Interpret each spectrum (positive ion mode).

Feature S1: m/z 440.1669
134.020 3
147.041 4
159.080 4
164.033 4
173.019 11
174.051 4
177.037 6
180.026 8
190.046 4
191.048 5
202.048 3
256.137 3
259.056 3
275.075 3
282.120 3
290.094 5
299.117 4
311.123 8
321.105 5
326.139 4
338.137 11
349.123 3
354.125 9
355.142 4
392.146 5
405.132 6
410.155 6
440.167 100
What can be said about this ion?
Best ion formula, uncertain: C20H22N7O5+. This scan alone may not settle the call. (p = 0.80). RT 353 s.
Candidates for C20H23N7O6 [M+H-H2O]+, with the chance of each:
- 0.23 5,10-Methylenetetrahydrofolate, Nc1nc2c(c(=O)[nH]1)N1CN(c3ccc(C(=O)NC(CCC(=O)O)C(=O)O)cc3)CC1CN2
- 0.77 other
Peaks:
- 159.080 = C11H11O+
- 164.033 = C6H4N4O2+•
- 173.019 = C5H5N2O5+
- 259.056 = C10H7N6O3+ (loss of C10H15NO2)
- 275.075 = C10H9N7O3+•
- 282.120 = C11H16N5O4+ (loss of C9H6N2O)
- 299.117 = C18H13N5+•
- 311.123 = C15H15N6O2+ (loss of C5H7NO3)
- 321.105 = C13H15N5O5+•
- 392.146 = C19H18N7O3+ (loss of CH4O2)
- 405.132 = C20H17N6O4+ (loss of H2O + NH3)
- 410.155 = C19H20N7O4+ (loss of CH2O)
- 440.167 = C20H22N7O5+ (precursor)

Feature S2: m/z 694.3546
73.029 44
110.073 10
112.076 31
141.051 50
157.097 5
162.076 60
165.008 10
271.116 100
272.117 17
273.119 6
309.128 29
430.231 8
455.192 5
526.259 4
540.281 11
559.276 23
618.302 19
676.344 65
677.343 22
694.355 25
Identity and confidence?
Precursor loses H2O to 676.344. Fragments with one fitting formula: 112.076 C6H10NO+. Ranked ion formulas (unconfirmed): C34H52N3O12+ (score 0.15, explains 84%). RT 362 s.

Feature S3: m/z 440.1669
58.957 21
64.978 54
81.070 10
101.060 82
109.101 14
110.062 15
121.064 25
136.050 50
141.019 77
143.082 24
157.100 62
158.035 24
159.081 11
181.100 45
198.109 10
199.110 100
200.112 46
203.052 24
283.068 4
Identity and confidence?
Best ion formula, uncertain: C22H27NNaO7+. This scan alone may not settle the call. (p = 0.76). RT 368 s.
Peaks:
- 81.070 = C6H9+
- 101.060 = C5H9O2+
- 109.101 = C8H13+
- 121.064 = C8H9O+
- 141.019 = C7H4NNaO+•
- 157.100 = C12H13+
- 158.035 = C10H6O2+•
- 159.081 = C11H11O+
- 181.100 = C14H13+
- 198.109 = C8H17NNaO3+
- 199.110 = C14H15O+
- 203.052 = C6H12NaO6+

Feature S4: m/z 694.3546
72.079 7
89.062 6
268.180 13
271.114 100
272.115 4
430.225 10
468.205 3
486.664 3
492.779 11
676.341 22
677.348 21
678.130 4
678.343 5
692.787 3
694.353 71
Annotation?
Precursor loses H2O to 676.341. Ranked ion formulas (unconfirmed): C34H52N3O12+ (score 0.20, explains 56%). RT 362 s.

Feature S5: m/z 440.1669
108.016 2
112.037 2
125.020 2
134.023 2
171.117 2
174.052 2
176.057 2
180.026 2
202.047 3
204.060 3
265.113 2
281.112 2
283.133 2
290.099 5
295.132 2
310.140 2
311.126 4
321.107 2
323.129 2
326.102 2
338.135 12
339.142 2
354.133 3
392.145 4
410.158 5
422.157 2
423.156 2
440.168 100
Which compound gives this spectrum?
Precursor loses H2O to 422.157, CH2O to 410.158, C5H7NO3 to 311.126. Fragments with one fitting formula: 171.117 C13H15+. RT 365 s.

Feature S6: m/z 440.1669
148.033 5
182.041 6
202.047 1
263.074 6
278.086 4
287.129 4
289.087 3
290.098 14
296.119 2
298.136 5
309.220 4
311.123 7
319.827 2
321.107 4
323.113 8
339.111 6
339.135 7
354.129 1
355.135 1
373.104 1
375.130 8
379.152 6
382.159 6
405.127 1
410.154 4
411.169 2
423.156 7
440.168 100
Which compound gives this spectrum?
Best ion formula, uncertain: C22H27NNaO7+. This scan alone may not settle the call. RT 373 s.

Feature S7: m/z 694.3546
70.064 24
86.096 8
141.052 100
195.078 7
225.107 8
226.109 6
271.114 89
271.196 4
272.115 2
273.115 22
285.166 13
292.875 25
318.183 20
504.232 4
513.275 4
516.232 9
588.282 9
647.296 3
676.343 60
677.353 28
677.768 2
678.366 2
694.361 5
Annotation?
Precursor loses H2O to 676.343. Fragments with one fitting formula: 86.096 C5H12N+, 70.064 C4H8N+. Commonly read as 70.064 (proline immonium), though other structures fit. RT 357 s.

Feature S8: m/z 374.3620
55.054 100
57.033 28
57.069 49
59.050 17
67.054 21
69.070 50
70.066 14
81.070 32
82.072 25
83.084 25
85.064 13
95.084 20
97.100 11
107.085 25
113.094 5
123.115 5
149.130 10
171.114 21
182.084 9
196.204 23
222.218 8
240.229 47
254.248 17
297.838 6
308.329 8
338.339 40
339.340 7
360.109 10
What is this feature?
Best ion formula, uncertain: C22H48NO3+. (p = 0.58). RT 375 s.
Candidates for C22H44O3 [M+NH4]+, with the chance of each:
- 0.20 22-hydroxydocosanoate, O=C(O)CCCCCCCCCCCCCCCCCCCCCO
- 0.07 9-hydroxydocosanoic acid, CCCCCCCCCCCCCC(O)CCCCCCCC(=O)O
- 0.73 other
Peaks:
- 55.054 = C4H7+
- 57.033 = C3H5O+
- 57.069 = C4H9+
- 59.050 = C3H7O+
- 67.054 = C5H7+
- 69.070 = C5H9+
- 81.070 = C6H9+
- 85.064 = C5H9O+
- 97.100 = C7H13+
- 107.085 = C8H11+

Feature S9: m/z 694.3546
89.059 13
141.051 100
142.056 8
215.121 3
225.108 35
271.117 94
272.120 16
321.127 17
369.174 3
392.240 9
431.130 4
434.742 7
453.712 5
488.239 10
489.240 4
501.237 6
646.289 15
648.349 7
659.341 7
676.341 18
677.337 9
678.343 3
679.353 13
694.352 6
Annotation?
Fragments with one fitting formula: 89.059 C4H9O2+. Ranked ion formulas (unconfirmed): C34H52N3O12+ (score 0.46, explains 74%); C37H53NNaO10+ (score 0.44, explains 74%). RT 356 s.

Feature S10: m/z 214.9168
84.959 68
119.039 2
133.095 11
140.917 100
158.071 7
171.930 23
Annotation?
Best ion formula, uncertain: C3H2Cl2N2O3P+. Much of the strong signal is not assigned to this ion. RT 366 s.

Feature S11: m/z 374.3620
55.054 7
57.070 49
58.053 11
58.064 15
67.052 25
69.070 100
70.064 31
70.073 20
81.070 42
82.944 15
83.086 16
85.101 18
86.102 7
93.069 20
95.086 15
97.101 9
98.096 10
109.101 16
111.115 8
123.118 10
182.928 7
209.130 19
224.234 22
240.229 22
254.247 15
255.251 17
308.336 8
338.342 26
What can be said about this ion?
Best ion formula, uncertain: C22H48NO3+. Class: Fatty Acyls. (p = 0.82). RT 374 s.
Peaks:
- 55.054 = C4H7+
- 57.070 = C4H9+
- 69.070 = C5H9+
- 81.070 = C6H9+
- 83.086 = C6H11+
- 85.101 = C6H13+
- 93.069 = C7H9+
- 95.086 = C7H11+
- 97.101 = C7H13+
- 109.101 = C8H13+
- 338.342 = C22H44NO+ (loss of 2 H2O)

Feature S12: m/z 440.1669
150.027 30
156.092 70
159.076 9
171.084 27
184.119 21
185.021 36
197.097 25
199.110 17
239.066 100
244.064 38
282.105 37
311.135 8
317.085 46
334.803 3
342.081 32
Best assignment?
Best ion formula, uncertain: C20H22N7O5+. This scan alone may not settle the call. (p = 0.69). RT 362 s.
Candidates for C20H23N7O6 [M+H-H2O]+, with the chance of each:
- 0.20 5,10-Methylenetetrahydrofolate, Nc1nc2c(c(=O)[nH]1)N1CN(c3ccc(C(=O)NC(CCC(=O)O)C(=O)O)cc3)CC1CN2
- 0.80 other
Peaks:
- 159.076 = C6H11N2O3+
- 184.119 = C7H14N5O+
- 197.097 = C14H13O+
- 199.110 = C12H13N3+•
- 317.085 = C12H11N7O4+•
- 342.081 = C15H12N5O5+ (loss of C5H10N2)

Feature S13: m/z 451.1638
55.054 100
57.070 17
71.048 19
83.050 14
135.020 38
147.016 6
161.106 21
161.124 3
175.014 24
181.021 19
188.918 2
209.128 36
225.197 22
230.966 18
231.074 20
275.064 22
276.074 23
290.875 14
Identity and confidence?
Best ion formula, uncertain: C23H24ClN6O2+. (p = 0.63). RT 358 s.
Peaks:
- 55.054 = C4H7+
- 57.070 = C4H9+
- 71.048 = C4H7O+
- 135.020 = C5H8ClO2+
- 161.106 = C10H13N2+
- 231.074 = C7H12ClN6O+
- 276.074 = C14H8N6O+•

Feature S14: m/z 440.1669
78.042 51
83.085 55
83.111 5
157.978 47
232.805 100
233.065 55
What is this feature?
Best ion formula, uncertain: C20H22N7O5+. This scan alone may not settle the call. (p = 0.84). RT 353 s.
Candidates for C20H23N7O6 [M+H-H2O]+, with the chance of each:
- 0.23 5,10-Methylenetetrahydrofolate, Nc1nc2c(c(=O)[nH]1)N1CN(c3ccc(C(=O)NC(CCC(=O)O)C(=O)O)cc3)CC1CN2
- 0.77 other
Peaks:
- 83.085 = C6H11+

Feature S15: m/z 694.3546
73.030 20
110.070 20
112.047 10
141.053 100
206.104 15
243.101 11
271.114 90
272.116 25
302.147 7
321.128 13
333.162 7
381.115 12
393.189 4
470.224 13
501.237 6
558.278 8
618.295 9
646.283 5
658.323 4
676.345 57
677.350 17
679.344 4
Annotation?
Precursor loses H2O to 676.345. Fragments with one fitting formula: 110.070 C5H8N3+. Commonly read as 110.070 (histidine immonium), though other structures fit. Ranked ion formulas (unconfirmed): C34H52N3O12+ (score 0.17, explains 85%). RT 359 s.

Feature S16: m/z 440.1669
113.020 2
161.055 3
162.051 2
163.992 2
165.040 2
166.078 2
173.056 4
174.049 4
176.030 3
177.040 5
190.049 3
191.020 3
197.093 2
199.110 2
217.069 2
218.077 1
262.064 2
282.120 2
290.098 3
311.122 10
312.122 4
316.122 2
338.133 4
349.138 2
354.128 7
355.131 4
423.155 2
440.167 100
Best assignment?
Best ion formula, uncertain: C20H22N7O5+. (p = 0.53). RT 354 s.
Candidates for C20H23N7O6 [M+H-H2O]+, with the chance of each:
- 0.32 5,10-Methylenetetrahydrofolate, Nc1nc2c(c(=O)[nH]1)N1CN(c3ccc(C(=O)NC(CCC(=O)O)C(=O)O)cc3)CC1CN2
- 0.68 other
Peaks:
- 161.055 = C5H9N2O4+
- 165.040 = C6H5N4O2+
- 166.078 = C13H10+•
- 176.030 = C4H6N3O5+
- 177.040 = C7H5N4O2+
- 190.049 = C10H8NO3+
- 197.093 = C9H13N2O3+
- 199.110 = C12H13N3+•
- 218.077 = C7H12N3O5+
- 282.120 = C11H16N5O4+ (loss of C9H6N2O)
- 290.098 = C11H12N7O3+ (loss of C9H10O2)
- 311.122 = C12H17N5O5+•
- 338.133 = C13H18N6O5+•
- 349.138 = C15H19N5O5+•
- 440.167 = C20H22N7O5+ (precursor)

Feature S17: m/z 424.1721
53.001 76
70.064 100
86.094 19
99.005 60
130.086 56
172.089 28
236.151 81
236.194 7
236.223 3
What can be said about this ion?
Fragments with one fitting formula: 70.064 C4H8N+. Commonly read as 70.064 (proline immonium), though other structures fit. Ranked ion formulas (unconfirmed): C20H30N3O3S2+ (score 0.09, explains 88%). RT 365 s.

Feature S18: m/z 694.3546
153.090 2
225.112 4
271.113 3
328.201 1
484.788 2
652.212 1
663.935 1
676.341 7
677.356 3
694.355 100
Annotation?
Ranked ion formulas (unconfirmed): C32H57NO13P+ (score 0.63, explains 74%); C37H53NNaO10+ (score 0.31, explains 74%). If right, neutral C32H56NO13P, [M+H]+. Assuming C32H57NO13P+: main product ions: 676.341 C32H55NO12P+, 225.112 C12H17O4+, 153.090 C9H13O2+. RT 357 s.

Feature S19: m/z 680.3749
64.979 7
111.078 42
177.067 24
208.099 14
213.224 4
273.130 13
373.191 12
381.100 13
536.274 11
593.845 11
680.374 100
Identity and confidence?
Ranked ion formulas (unconfirmed): C30H60NNaO12P+ (score 0.09, explains 86%). RT 372 s.

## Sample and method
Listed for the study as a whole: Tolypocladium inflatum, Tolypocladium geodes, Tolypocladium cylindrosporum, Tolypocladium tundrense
MS platform: 6545 Q-TOF LC/MS
Preparation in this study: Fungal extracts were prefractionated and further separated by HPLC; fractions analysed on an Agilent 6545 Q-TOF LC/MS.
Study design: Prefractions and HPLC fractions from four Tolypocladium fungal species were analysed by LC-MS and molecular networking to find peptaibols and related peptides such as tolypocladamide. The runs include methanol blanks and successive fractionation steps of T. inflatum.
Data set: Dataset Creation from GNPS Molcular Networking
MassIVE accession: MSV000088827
